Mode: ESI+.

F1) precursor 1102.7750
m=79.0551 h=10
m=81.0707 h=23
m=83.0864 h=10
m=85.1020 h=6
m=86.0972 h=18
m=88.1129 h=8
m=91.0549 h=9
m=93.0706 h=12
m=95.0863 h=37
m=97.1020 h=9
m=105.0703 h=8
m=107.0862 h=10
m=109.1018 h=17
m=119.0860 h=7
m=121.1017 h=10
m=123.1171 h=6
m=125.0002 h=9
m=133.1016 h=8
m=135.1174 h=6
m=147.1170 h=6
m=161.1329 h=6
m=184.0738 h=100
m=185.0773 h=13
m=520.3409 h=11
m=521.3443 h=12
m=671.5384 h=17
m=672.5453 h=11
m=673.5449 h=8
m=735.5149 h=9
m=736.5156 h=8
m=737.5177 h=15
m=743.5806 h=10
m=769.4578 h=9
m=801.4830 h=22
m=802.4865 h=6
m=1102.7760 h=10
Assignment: Small ions: 121.1017 C9H13+, 109.1018 C8H13+, 107.0862 C8H11+, 95.0863 C7H11+, 93.0706 C7H9+, 86.0972 C5H12N+, 81.0707 C6H9+, 79.0551 C6H7+. No confident formula. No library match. It comes off at 918 s.

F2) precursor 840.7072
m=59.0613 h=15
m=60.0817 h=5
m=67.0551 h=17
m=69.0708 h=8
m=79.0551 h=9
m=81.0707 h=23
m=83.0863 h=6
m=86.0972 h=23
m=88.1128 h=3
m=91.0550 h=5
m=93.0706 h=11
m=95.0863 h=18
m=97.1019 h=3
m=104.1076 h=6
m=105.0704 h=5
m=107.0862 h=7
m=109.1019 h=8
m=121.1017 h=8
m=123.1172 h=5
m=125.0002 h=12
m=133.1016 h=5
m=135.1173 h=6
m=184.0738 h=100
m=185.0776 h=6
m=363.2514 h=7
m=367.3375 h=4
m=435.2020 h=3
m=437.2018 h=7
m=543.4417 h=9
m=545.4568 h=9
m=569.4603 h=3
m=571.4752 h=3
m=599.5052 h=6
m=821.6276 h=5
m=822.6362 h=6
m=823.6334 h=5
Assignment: Small ions: 95.0863 C7H11+, 93.0706 C7H9+, 86.0972 C5H12N+, 81.0707 C6H9+, 79.0551 C6H7+, 69.0708 C5H9+, 67.0551 C5H7+, 59.0613 C2H7N2+. No confident formula. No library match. It comes off at 917 s.

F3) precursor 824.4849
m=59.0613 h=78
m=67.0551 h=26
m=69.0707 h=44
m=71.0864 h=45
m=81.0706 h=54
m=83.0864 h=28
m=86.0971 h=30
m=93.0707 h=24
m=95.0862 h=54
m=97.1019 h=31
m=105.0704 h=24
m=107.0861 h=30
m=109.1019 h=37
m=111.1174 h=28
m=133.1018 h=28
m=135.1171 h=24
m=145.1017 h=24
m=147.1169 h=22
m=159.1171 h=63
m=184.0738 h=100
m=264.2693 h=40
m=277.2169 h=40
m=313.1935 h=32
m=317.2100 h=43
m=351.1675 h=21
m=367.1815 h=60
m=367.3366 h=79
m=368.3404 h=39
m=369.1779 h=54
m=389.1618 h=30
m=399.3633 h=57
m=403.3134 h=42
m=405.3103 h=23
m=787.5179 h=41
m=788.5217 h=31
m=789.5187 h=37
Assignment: Small ions: 109.1019 C8H13+, 107.0861 C8H11+, 97.1019 C7H13+, 95.0862 C7H11+, 81.0706 C6H9+, 71.0864 C5H11+, 69.0707 C5H9+, 59.0613 C2H7N2+. No confident formula. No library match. It comes off at 918 s.

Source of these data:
Sample origin: Homo sapiens
Instrument: Q-Exactive
Preparation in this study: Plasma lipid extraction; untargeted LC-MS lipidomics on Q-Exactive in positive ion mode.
Method: positive mode LC-MS, Q-Exactive
Clinical group: early-stage lung cancer
Material: plasma
Dataset: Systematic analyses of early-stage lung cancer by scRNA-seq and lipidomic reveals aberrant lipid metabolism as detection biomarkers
